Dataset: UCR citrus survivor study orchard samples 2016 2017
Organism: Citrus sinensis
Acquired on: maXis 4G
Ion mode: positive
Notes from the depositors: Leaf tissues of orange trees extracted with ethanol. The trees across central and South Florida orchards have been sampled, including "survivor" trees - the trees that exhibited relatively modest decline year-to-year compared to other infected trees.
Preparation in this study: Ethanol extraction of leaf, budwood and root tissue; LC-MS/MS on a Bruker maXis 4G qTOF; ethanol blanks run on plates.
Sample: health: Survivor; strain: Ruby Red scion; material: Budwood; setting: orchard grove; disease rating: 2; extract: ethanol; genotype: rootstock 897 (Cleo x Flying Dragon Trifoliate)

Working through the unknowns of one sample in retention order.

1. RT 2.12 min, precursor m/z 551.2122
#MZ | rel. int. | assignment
133.0658 | 1587 | C9H9O+
161.0609 | 6470 | C10H9O2+
163.0387 | 2595 | C9H7O3+
177.0537 | 3323 | 
191.0712 | 6567 | C11H11O3+
192.0717 | 692 | 
193.0866 | 10000 | C11H13O3+
194.0903 | 826 | 
373.1312 | 1226 | 
526.9943 | 984 | 
ID: Best ion formula, uncertain: C27H35O12+. This scan alone may not settle the call.

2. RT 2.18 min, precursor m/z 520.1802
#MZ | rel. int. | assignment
145.0247 | 1290 | 
147.0412 | 6279 | 
163.0401 | 5532 | C9H7O3+
177.0544 | 10000 | C10H9O3+
178.0412 | 1389 | 
325.1110 | 2854 | C22H15NO2+•
341.1028 | 1216 | C19H17O6+
355.1143 | 1166 | 
373.1314 | 3994 | C23H19NO4+•
517.2165 | 1638 | 
ID: Likely formula C25H29NO11 ([M+H]+, ion C25H30NO11+). Likely class: Carboxylic acids and derivatives. This scan alone may not settle the call.
Possible structures for C25H29NO11 [M+H]+ (probability): COc1cc(C(O)C(CO)Oc2ccc(C=CC(=O)NC(CCC(=O)O)C(=O)O)cc2OC)ccc1O (in silico) 0.19; other 0.81

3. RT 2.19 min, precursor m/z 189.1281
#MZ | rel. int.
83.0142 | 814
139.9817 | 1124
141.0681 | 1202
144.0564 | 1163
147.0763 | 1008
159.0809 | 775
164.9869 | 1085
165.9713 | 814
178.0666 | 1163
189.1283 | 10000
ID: Ion formula C13H17O+; adduct and structure open. This scan alone may not settle the call.

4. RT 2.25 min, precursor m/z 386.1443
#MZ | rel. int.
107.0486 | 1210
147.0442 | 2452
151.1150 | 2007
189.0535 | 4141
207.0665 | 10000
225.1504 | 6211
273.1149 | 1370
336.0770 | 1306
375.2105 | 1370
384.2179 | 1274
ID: Best ion formula, uncertain: C17H24NO9+.

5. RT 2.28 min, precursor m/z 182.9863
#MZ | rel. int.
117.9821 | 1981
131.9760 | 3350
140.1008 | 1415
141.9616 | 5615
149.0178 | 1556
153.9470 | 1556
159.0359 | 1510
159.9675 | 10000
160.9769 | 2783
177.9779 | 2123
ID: Likely inorganic or metal-containing ion.

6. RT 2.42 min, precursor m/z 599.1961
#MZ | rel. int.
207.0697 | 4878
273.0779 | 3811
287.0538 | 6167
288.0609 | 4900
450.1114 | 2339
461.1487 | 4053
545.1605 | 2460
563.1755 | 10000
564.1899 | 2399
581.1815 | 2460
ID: Mass differences fit 2 H2O to 563.1755. No formula scored well. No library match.

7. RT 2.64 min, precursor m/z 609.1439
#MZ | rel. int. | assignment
127.0399 | 1771 | C6H7O3+
145.0485 | 527 | 
177.0548 | 626 | C10H9O3+
219.1068 | 428 | 
271.0558 | 458 | 
303.0493 | 10000 | C15H11O7+
303.0873 | 374 | 
304.0558 | 1504 | 
345.0608 | 542 | C17H13O8+
609.1462 | 588 | 
ID: Tentatively CC(O)(CC(=O)O)CC(=O)OCC1OC(Oc2c(-c3ccc(O)c(O)c3)oc3cc(O)cc(O)c3c2=O)C(O)C(O)C1O or a related isomer (C27H28O16, [M+H]+).
Possible structures for C27H28O16 [M+H]+ (probability): CC(O)(CC(=O)O)CC(=O)OCC1OC(Oc2c(-c3ccc(O)c(O)c3)oc3cc(O)cc(O)c3c2=O)C(O)C(O)C1O 0.35; other 0.65

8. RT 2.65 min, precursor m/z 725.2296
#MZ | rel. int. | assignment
85.0276 | 199 | 
177.0573 | 227 | 
271.0606 | 10000 | C15H11O5+
272.0641 | 1249 | 
273.0702 | 442 | 
433.1155 | 187 | 
434.1246 | 183 | 
579.1788 | 1652 | 
580.1748 | 482 | 
725.2292 | 1965 | precursor
ID: Likely Ligustroflavone, CC1OC(OCC2OC(Oc3cc(O)c4c(=O)cc(-c5ccc(O)cc5)oc4c3)C(OC3OC(C)C(O)C(O)C3O)C(O)C2O)C(O)C(O)C1O or a close isomer (C33H40O18, [M+H]+). This scan alone may not settle the call.
Possible structures for C33H40O18 [M+H]+ (probability): Ligustroflavone, CC1OC(OCC2OC(Oc3cc(O)c4c(=O)cc(-c5ccc(O)cc5)oc4c3)C(OC3OC(C)C(O)C(O)C3O)C(O)C2O)C(O)C(O)C1O 0.47; CC1OC(OC2C(CO)OC(Oc3cc(O)c4c(=O)cc(-c5ccc(O)cc5)oc4c3)C(OC3OC(C)C(O)C(O)C3O)C2O)C(O)C(O)C1O 0.03; other 0.50

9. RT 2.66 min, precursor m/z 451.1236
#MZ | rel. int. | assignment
85.0281 | 1078 | C4H5O2+
122.1050 | 991 | 
153.0174 | 3396 | 
154.0214 | 743 | 
163.0377 | 1516 | 
171.0318 | 743 | 
187.0441 | 787 | C4H11O8+
273.0671 | 904 | 
289.0712 | 10000 | C15H13O6+
290.0747 | 1472 | 
ID: Likely formula C21H22O11 ([M+H]+, ion C21H23O11+). Likely class: Flavonoids.
Possible structures for C21H22O11 [M+H]+ (probability): Eriodictyol-7-O-glucoside, O=C1CC(c2ccc(O)c(O)c2)Oc2cc(OC3OC(CO)C(O)C(O)C3O)cc(O)c21 0.10; 5,7,3',5'-tetrahydroxyflavanone-7-O-glucopyranoside, O=C1CC(c2cc(O)cc(O)c2)Oc2cc(OC3OC(CO)C(O)C(O)C3O)cc(O)c21 0.07; other 0.83

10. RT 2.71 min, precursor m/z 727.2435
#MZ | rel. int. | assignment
85.0271 | 1223 | 
147.0659 | 1196 | C6H11O4+
153.0192 | 2598 | C7H5O4+
263.0526 | 1571 | 
273.0759 | 10000 | C15H13O5+
274.0797 | 2072 | 
365.1039 | 1259 | C21H17O6+
383.1093 | 1366 | 
401.1198 | 1322 | 
419.1356 | 2260 | C21H23O9+
ID: Likely formula C33H42O18 ([M+H]+, ion C33H43O18+). This scan alone may not settle the call.
Possible structures for C33H42O18 [M+H]+ (probability): Naringin 6''-rhamnoside, CC1OC(OCC2OC(Oc3cc(O)c4c(c3)OC(c3ccc(O)cc3)CC4=O)C(OC3OC(C)C(O)C(O)C3O)C(O)C2O)C(O)C(O)C1O 0.14; CC1OC(OC2C(OC3C(Oc4cc(O)c5c(c4)OC(c4ccc(O)cc4)CC5=O)OC(CO)C(O)C3O)OC(C)C(O)C2O)C(O)C(O)C1O (in silico) 0.03; other 0.83

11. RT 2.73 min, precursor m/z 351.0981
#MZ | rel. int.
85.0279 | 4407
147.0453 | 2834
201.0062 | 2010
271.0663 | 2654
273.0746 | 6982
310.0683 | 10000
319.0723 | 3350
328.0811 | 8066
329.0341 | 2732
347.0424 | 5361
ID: Mass differences fit CH4O to 319.0723. Small ions: 85.0279 C4H5O2+. No formula scored well. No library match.

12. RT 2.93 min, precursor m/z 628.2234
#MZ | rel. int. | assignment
147.0628 | 458 | 
153.0164 | 1449 | 
177.0557 | 1229 | C10H9O3+
301.0684 | 2115 | 
303.0873 | 10000 | C16H15O6+
304.0924 | 1357 | 
317.0663 | 1000 | C16H13O7+
375.0392 | 471 | 
393.0476 | 546 | C17H13O11+
609.1786 | 483 | 
ID: Likely formula C28H34O15 ([M+NH4]+, ion C28H38NO15+).

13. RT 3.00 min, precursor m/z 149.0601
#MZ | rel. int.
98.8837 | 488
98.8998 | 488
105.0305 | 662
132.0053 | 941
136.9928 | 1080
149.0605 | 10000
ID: Best ion formula, uncertain: C9H9O2+.

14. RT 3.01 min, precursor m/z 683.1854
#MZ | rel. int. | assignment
153.0178 | 2472 | C7H5O4+
175.0722 | 2015 | 
177.0525 | 1445 | 
273.0770 | 7148 | C15H13O5+
325.1076 | 1445 | C19H17O5+
338.0624 | 1597 | C15H14O9+•
366.1333 | 1635 | 
377.0854 | 10000 | C18H17O9+
378.0944 | 1483 | C18H18O9+•
445.0963 | 1978 | C18H21O13+
ID: Likely formula C30H34O18 ([M+H]+, ion C30H35O18+). This scan alone may not settle the call.

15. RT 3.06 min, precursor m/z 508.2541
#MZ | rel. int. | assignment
95.0509 | 1202 | 
134.1068 | 1141 | 
145.0294 | 1018 | C9H5O2+
161.0636 | 1161 | 
177.0550 | 10000 | C10H9O3+
227.1816 | 998 | 
367.1824 | 1344 | 
377.2006 | 1080 | C24H27NO3+•
473.2204 | 3870 | 
474.2186 | 2017 | 
ID: Likely formula C26H34O9 ([M+NH4]+, ion C26H38NO9+). This scan alone may not settle the call.
